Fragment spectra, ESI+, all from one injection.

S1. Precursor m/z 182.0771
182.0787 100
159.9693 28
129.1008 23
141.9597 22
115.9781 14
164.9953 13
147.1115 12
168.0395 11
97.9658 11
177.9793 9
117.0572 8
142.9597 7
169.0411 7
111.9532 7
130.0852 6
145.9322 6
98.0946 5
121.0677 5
Fragments with one fitting formula: 130.0852 C6H12NO2+. RT = 0.7 min

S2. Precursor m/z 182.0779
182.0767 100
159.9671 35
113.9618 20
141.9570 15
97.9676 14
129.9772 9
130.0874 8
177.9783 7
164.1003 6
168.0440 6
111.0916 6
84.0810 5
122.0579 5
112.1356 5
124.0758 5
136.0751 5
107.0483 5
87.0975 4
Tentative composition C7H13NNaO3+. A better scan would help confirm this. RT = 0.7 min

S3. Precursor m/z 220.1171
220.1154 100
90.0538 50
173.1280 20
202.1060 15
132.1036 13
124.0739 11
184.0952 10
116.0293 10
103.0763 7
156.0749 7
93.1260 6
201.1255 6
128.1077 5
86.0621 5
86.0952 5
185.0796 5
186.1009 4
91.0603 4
Tentatively pantothenic acid, CC(C)(CO)C(O)C(=O)NCCC(=O)O (C9H17NO5, [M+H]+). Confidence 0.58. RT = 0.8 min.
Possible structures for C9H17NO5 [M+H]+ (probability): pantothenic acid, CC(C)(CO)C(O)C(=O)NCCC(=O)O 0.58; something else 0.42
Peak assignments: 86.0952 = C5H12N+; 90.0538 = C3H8NO2+; 124.0739 = C7H10NO+; 184.0952 = C9H14NO3+; 185.0796 = C9H13O4+; 202.1060 = C9H16NO4+; 220.1154 = precursor

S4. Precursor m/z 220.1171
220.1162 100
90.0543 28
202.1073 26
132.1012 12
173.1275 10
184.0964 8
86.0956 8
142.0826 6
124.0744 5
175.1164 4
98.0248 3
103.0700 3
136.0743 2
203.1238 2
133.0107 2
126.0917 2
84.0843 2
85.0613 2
Tentatively pantothenic acid, CC(C)(CO)C(O)C(=O)NCCC(=O)O (C9H17NO5, [M+H]+). RT = 0.8 min

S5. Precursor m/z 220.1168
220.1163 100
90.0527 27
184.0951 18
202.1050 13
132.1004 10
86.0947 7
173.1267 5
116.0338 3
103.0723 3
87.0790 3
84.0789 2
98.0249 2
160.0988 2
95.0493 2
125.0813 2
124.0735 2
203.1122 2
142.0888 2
Composition C9H18NO5+; not identified further. A better scan would help confirm this. Confidence 0.98. RT = 0.8 min.
Peak assignments: 87.0790 = C5H11O+; 95.0493 = C6H7O+; 116.0338 = C4H6NO3+; 132.1004 = C6H14NO2+; 184.0951 = C9H14NO3+; 202.1050 = C9H16NO4+; 220.1163 = precursor

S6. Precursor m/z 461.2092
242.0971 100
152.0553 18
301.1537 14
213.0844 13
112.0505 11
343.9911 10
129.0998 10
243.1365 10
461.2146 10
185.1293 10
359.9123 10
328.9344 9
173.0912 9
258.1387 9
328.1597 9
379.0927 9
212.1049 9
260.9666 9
Composition C18H34N2NaO10+; not identified further. A better scan would help confirm this. Confidence 0.91. RT = 0.8 min.
Peak assignments: 173.0912 = C7H13N2O3+; 212.1049 = C14H14NO+; 213.0844 = C9H13N2O4+; 242.0971 = C9H17NNaO5+; 243.1365 = C16H19O2+

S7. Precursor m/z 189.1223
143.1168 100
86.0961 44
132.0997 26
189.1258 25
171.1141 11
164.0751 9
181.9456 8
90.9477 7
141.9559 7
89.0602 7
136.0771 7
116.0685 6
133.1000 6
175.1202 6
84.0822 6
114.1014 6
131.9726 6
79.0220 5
Tentatively Gly-Leu, CC(C)CC(NC(=O)CN)C(=O)O or a related isomer (C8H16N2O3, [M+H]+). A better scan would help confirm this. Confidence 0.70. RT = 0.9 min.
Possible structures for C8H16N2O3 [M+H]+ (probability): Gly-Leu, CC(C)CC(NC(=O)CN)C(=O)O 0.70; Gly-Ile, CCC(C)C(NC(=O)CN)C(=O)O 0.03; something else 0.27
Peak assignments: 86.0961 = C5H12N+; 143.1168 = C7H15N2O+

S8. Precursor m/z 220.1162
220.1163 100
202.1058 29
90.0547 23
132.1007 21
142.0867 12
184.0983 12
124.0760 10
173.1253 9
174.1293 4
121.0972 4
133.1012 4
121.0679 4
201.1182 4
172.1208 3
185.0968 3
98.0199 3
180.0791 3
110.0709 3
Fragments with one fitting formula: 132.1007 C6H14NO2+, 90.0547 C3H8NO2+. RT = 0.9 min

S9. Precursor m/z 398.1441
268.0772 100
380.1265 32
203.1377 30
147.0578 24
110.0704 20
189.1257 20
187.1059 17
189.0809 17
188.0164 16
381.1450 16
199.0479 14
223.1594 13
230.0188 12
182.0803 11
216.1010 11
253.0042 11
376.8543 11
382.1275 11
Fragments with one fitting formula: 110.0704 C5H8N3+. Commonly read as 110.0704 (histidine immonium), though other structures fit. RT = 0.9 min

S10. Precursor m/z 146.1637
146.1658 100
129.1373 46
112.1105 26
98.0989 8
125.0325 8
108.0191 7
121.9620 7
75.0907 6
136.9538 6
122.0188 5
Neutral losses: NH3 to 129.1373. Fragments with one fitting formula: 129.1373 C7H17N2+, 75.0907 C3H11N2+. RT = 1.0 min

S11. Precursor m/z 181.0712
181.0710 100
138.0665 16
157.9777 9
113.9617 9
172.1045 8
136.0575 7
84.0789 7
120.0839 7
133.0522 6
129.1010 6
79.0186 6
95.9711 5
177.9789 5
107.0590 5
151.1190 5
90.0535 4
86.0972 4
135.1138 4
Composition C7H9N4O2+; not identified further. A better scan would help confirm this. RT = 1.0 min

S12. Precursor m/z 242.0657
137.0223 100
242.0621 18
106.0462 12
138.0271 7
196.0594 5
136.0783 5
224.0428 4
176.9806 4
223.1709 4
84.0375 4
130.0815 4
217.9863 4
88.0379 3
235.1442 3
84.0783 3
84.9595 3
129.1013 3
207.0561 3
Tentative formulas, best first: C10H12NO6+ (score 0.58, explains 30%). The first would be C10H11NO6 as [M+H]+. Assuming C10H12NO6+: assigned ions: 196.0594 C9H10NO4+, 137.0223 C7H5O3+. RT = 1.3 min

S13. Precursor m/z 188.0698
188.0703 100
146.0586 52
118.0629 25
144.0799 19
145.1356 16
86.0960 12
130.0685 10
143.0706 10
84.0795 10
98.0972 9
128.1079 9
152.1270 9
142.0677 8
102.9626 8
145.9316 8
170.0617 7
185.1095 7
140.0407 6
Composition C11H10NO2+; not identified further. RT = 1.3 min

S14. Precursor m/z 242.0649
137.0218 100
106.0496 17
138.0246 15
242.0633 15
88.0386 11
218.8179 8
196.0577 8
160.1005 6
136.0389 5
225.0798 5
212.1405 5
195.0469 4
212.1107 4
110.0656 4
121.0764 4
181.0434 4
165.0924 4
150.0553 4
Tentative formulas, best first: C10H12NO6+ (score 0.53, explains 36%). The first would be C10H11NO6 as [M+H]+. Assuming C10H12NO6+: assigned ions: 137.0218 C7H5O3+, 136.0389 C7H6NO2+, 106.0496 C3H8NO3+, 88.0386 C3H6NO2+. RT = 1.4 min

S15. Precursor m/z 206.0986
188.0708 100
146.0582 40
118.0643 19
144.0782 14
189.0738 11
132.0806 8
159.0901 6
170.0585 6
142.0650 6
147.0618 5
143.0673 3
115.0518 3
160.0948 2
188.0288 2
Fragments with one fitting formula: 118.0643 C8H8N+. RT = 1.4 min

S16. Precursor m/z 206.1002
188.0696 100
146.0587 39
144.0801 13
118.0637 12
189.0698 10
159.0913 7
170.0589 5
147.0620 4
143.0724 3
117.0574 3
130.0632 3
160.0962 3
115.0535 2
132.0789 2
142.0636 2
Fragments with one fitting formula: 144.0801 C10H10N+, 118.0637 C8H8N+. RT = 1.4 min

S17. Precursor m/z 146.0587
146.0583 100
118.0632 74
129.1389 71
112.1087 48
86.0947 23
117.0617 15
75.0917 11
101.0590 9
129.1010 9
Neutral losses: CO to 118.0632. Fragments with one fitting formula: 101.0590 C5H9O2+. RT = 1.5 min

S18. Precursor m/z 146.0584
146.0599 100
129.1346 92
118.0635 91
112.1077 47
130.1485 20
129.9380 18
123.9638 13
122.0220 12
Composition C9H8NO+; not identified further. RT = 1.5 min

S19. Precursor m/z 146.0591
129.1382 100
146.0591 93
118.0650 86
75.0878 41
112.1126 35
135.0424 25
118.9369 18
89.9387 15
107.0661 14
Tentative composition C9H8NO+. A better scan would help confirm this. RT = 1.5 min

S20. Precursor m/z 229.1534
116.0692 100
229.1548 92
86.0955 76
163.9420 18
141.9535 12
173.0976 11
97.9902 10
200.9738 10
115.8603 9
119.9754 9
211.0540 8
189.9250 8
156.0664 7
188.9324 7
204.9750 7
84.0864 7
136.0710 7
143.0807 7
Tentative formulas, best first: C11H21N2O3+ (score 0.09, explains 34%). Fragments with one fitting formula: 143.0807 C6H11N2O2+, 116.0692 C5H10NO2+, 86.0955 C5H12N+. Commonly read as 86.0955 (leucine or isoleucine immonium), though other structures fit. RT = 1.5 min

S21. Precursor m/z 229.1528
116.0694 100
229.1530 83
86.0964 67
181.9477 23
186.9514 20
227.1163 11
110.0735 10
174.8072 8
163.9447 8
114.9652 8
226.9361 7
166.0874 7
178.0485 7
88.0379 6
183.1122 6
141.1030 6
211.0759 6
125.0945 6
Fragments with one fitting formula: 116.0694 C5H10NO2+, 86.0964 C5H12N+. Commonly read as 86.0964 (leucine or isoleucine immonium), though other structures fit. RT = 1.6 min

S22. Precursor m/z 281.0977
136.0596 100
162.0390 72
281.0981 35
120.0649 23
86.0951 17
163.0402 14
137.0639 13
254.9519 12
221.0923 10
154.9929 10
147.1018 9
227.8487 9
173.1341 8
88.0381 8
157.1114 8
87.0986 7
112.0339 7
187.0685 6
Ion C10H13N6O4+, likely [M+H]+ of C10H12N6O4; structure open. A better scan would help confirm this. Confidence 0.82. RT = 1.7 min.
Possible structures for C10H12N6O4 [M+H]+ (probability): 3-hydroxy-2-(7H-purin-6-ylcarbamoylamino)butanoic acid, CC(O)C(NC(=O)Nc1ncnc2nc[nH]c12)C(=O)O 0.25; CC(O)C(NC(=O)Nc1ncnc2[nH]ncc12)C(=O)O 0.03; 5-(6-aminopurin-9-yl)-3,4-dihydroxyoxolane-2-carboxamide, NC(=O)C1OC(n2cnc3c(N)ncnc32)C(O)C1O 0.03; something else 0.69
Peak assignments: 88.0381 = C3H6NO2+; 120.0649 = C4H10NO3+; 136.0596 = C4H10NO4+; 162.0390 = C6H4N5O+; 281.0981 = precursor

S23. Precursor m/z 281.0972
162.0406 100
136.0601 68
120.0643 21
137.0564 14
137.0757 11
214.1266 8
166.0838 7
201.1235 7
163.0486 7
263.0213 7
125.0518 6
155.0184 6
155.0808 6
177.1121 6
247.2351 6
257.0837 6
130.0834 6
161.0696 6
Fragments with one fitting formula: 120.0643 C4H10NO3+. RT = 1.7 min

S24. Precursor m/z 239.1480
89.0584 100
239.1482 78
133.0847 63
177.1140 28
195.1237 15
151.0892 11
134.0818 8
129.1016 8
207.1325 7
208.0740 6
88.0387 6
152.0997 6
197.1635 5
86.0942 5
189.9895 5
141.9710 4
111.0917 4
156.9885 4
Ion C10H23O6+, likely [M+H]+ of C10H22O6; structure open. A better scan would help confirm this. Confidence 0.89. RT = 1.7 min.
Possible structures for C10H22O6 [M+H]+ (probability): pentaethylene glycol, OCCOCCOCCOCCOCCO 0.39; 2-[2-[1-[2-(2-hydroxyethoxy)ethoxy]ethoxy]ethoxy]ethanol, CC(OCCOCCO)OCCOCCO 0.04; something else 0.57
Peak assignments: 89.0584 = C4H9O2+; 133.0847 = C6H13O3+; 239.1482 = precursor

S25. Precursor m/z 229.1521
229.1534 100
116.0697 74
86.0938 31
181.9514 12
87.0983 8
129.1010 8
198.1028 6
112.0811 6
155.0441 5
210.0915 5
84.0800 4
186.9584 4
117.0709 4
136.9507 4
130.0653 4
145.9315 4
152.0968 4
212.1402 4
Fragments with one fitting formula: 129.1010 C6H13N2O+, 116.0697 C5H10NO2+, 84.0800 C5H10N+. RT = 1.8 min

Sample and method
Species: Homo sapiens
Mass spectrometer: maXis
Study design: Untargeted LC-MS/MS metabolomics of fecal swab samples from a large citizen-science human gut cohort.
Material: feces
Extract: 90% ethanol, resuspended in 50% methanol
Project: AmericanGut3K dataset
